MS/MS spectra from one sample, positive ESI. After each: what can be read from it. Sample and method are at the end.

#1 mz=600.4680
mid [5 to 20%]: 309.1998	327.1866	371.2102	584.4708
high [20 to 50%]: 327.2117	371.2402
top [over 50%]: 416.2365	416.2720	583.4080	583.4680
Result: Ion formula C30H66NO10+; adduct and structure open. A better scan would help confirm this. Much of the strong signal is not assigned to this ion. Collision energy 35.

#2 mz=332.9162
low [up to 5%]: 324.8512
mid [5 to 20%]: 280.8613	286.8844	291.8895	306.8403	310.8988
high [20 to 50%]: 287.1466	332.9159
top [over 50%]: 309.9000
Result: Likely inorganic or metal-containing ion. Estimated probability 0.65. Collision energy 35.

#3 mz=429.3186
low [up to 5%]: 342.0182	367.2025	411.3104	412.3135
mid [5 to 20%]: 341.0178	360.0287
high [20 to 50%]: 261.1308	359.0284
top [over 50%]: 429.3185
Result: Likely siloxane background ion. Estimated probability 0.95. Collision energy 35.

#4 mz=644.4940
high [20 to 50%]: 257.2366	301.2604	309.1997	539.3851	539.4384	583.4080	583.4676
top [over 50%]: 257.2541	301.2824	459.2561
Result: Tentative composition C32H70NO11+. A better scan would help confirm this. Much of the strong signal is not assigned to this ion. Collision energy 35.

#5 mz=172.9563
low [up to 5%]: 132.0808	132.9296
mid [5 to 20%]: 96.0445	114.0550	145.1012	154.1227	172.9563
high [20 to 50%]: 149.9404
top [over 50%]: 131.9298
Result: Likely inorganic or metal-containing ion. Estimated probability 0.80. Collision energy 35.

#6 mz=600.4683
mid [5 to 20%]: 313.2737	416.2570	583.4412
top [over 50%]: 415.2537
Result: [M+NH4]+ of C30H62O10; a weak lead is Polidocanol, CCCCCCCCCCCCOCCOCCOCCOCCOCCOCCOCCOCCOCCO or something close to it. Likely class: Organooxygen compounds. Estimated probability 0.62. Collision energy 35.
Peak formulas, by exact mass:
  m/z 583.4412 C30H63O10+ (NH3 lost)
  m/z 415.2537 C18H39O10+
  m/z 313.2737 C19H37O3+
Structure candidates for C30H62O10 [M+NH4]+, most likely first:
  Polidocanol, CCCCCCCCCCCCOCCOCCOCCOCCOCCOCCOCCOCCOCCO 0.30
  CCCCCCCCCCC(C)OCCOCCOCCOCCOCCOCCOCCOCCOCCO (in silico) 0.06
  something else 0.64

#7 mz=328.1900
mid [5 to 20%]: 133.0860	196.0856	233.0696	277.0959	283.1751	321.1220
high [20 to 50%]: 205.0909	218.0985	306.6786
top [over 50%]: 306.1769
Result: Tentative composition C20H26NO3+. The call may need more than this one scan. Much of the strong signal is not assigned to this ion. Collision energy 35.

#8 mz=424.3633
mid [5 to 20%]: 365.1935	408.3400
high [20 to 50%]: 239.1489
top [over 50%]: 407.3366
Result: Likely Laureth-5, CCCCCCCCCCCCOCCOCCOCCOCCOCCO or a close isomer (C22H46O6, [M+NH4]+). Likely class: Organooxygen compounds. Estimated probability 0.77. Collision energy 35.
Peak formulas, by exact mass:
  m/z 407.3366 C22H47O6+ (NH3 lost)
  m/z 239.1489 C10H23O6+
Structure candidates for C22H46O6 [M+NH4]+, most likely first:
  Laureth-5, CCCCCCCCCCCCOCCOCCOCCOCCOCCO 0.77
  CCCCCCCCC(C)CCOCCOCCOCCOCCOCCO 0.03
  something else 0.20

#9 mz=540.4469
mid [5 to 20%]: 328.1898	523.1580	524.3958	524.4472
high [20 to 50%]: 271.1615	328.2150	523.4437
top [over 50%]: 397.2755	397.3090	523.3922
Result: Tentative composition C28H62NO8+. A better scan would help confirm this. Much of the strong signal is not assigned to this ion. Collision energy 35.

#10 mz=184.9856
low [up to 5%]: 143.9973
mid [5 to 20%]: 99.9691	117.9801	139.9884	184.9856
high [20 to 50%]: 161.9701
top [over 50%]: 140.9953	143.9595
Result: Likely inorganic or metal-containing ion. Estimated probability 0.80. Collision energy 35.

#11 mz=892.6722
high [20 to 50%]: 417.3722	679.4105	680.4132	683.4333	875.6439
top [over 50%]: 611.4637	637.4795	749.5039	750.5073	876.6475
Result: Tentative composition C48H94NO13+. A better scan would help confirm this. Estimated probability 0.71. Collision energy 35.
Peak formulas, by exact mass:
  m/z 876.6475 C47H90NO13+ (CH4 lost)
  m/z 875.6439 C48H91O13+ (NH3 lost)
  m/z 749.5039 C39H73O13+
  m/z 417.3722 C28H49O2+

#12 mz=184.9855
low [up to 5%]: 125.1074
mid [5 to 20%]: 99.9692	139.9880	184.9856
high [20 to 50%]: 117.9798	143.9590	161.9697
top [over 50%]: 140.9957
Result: Likely inorganic or metal-containing ion. Estimated probability 0.80. Collision energy 35.

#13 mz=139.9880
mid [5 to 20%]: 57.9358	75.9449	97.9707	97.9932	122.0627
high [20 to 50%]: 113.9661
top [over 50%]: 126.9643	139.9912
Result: Likely inorganic or metal-containing ion. Estimated probability 0.65. Collision energy 35.

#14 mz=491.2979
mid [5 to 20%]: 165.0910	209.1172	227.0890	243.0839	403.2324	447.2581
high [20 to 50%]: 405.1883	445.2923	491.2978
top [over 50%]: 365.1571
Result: Tentative composition C26H44NaO7+. Estimated probability 0.56. Collision energy 35.
Peak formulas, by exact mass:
  m/z 491.2978 C26H44NaO7+ precursor
  m/z 445.2923 C25H42NaO5+ (CH2O2 lost)
  m/z 405.1883 C20H30NaO7+ (C6H14 lost)
  m/z 365.1571 C17H26NaO7+
  m/z 227.0890 C9H16NaO5+
  m/z 209.1172 C12H17O3+
  m/z 165.0910 C10H13O2+

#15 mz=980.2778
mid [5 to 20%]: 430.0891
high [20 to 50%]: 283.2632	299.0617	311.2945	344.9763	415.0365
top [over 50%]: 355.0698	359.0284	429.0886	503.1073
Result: Likely siloxane background ion. Estimated probability 0.95. Collision energy 35.

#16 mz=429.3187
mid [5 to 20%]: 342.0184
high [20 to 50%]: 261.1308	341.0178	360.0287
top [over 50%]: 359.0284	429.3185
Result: Likely siloxane background ion. Estimated probability 0.95. Collision energy 35.

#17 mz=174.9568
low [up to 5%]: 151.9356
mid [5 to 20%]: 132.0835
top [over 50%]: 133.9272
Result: Likely inorganic or metal-containing ion. Estimated probability 0.80. Collision energy 35.

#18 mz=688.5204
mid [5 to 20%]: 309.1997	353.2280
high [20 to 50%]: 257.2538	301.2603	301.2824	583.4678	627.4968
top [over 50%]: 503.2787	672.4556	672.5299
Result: Ion formula C34H74NO12+; adduct and structure open. A better scan would help confirm this. Much of the strong signal is not assigned to this ion. Collision energy 35.

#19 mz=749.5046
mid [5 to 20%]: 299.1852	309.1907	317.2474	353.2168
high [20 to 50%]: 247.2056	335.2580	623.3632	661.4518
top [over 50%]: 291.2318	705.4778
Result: C39H73O13+; most likely C39H72O13 as [M+H]+. No structure assigned. Estimated probability 0.72. Collision energy 35.
Peak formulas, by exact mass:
  m/z 705.4778 C37H69O12+ (C2H4O lost)
  m/z 661.4518 C35H65O11+ (C4H8O2 lost)
  m/z 623.3632 C30H55O13+
  m/z 353.2168 C16H33O8+
  m/z 335.2580 C21H35O3+
  m/z 317.2474 C21H33O2+
  m/z 309.1907 C14H29O7+
  m/z 299.1852 C16H27O5+
  m/z 291.2318 C19H31O2+
  m/z 247.2056 C17H27O+

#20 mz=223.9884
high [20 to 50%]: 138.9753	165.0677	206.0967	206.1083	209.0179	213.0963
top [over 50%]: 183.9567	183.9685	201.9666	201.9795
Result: Reads as iron adduct ion (FeC7H8N2O3+). Estimated probability 0.67. Collision energy 35.

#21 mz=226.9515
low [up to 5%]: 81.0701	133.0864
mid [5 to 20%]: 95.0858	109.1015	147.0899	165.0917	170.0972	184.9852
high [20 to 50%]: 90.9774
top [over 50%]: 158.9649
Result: Likely inorganic or metal-containing ion. Estimated probability 0.80. Collision energy 35.

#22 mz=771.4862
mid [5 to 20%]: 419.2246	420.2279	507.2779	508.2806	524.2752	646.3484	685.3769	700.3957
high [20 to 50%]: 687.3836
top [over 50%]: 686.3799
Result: Tentative composition C39H72NaO13+. This ion alone may not settle the call. Estimated probability 0.71. Collision energy 35.
Peak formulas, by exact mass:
  m/z 685.3769 C33H58NaO13+ (C6H14 lost)

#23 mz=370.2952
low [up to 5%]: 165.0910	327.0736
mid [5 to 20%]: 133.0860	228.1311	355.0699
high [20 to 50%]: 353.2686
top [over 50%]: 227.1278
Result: Tentative composition C21H40NO4+. Estimated probability 0.60. Collision energy 35.
Peak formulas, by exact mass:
  m/z 353.2686 C21H37O4+ (NH3 lost)
  m/z 227.1278 C12H19O4+
  m/z 165.0910 C10H13O2+

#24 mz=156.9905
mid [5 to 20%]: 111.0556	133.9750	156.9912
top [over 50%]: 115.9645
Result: Likely inorganic or metal-containing ion. Estimated probability 0.80. Collision energy 35.

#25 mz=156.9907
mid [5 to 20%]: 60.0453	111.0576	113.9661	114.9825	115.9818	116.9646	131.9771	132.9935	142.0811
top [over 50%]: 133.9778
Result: Likely inorganic or metal-containing ion. A better scan would help confirm this. Estimated probability 0.78. Collision energy 35.

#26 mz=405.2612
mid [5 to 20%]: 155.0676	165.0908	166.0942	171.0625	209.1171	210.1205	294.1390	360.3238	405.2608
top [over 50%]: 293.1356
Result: [M+Na]+ of C22H38O5; a weak lead is Triton X-45(n=4), CC(C)(C)CC(C)(C)c1ccc(OCCOCCOCCOCCO)cc1 or something close to it. Likely class: Benzene and substituted derivatives. Estimated probability 0.51. Collision energy 35.
Peak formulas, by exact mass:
  m/z 405.2608 C22H38NaO5+ precursor
  m/z 293.1356 C14H22NaO5+
  m/z 209.1171 C12H17O3+
  m/z 171.0625 C6H12NaO4+
  m/z 165.0908 C10H13O2+
  m/z 155.0676 C6H12NaO3+
Structure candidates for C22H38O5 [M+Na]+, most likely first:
  Triton X-45(n=4), CC(C)(C)CC(C)(C)c1ccc(OCCOCCOCCOCCO)cc1 0.43
  something else 0.57

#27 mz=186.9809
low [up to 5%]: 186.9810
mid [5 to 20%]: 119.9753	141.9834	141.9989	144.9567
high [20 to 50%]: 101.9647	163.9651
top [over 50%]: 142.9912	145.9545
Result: Likely inorganic or metal-containing ion. Estimated probability 0.80. Collision energy 35.

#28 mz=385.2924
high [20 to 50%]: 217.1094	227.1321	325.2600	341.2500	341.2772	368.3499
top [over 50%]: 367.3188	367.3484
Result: Ion formula C20H42NaO5+; adduct and structure open. A better scan would help confirm this. Collision energy 35.

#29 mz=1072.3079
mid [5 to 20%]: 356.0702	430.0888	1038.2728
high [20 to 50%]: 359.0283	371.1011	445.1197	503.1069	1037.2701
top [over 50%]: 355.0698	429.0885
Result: Likely siloxane background ion. Estimated probability 0.95. Collision energy 35.

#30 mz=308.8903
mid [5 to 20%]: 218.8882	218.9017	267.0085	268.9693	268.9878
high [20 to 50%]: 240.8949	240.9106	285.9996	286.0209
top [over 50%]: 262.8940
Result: Likely inorganic or metal-containing ion. Estimated probability 0.65. Collision energy 35.
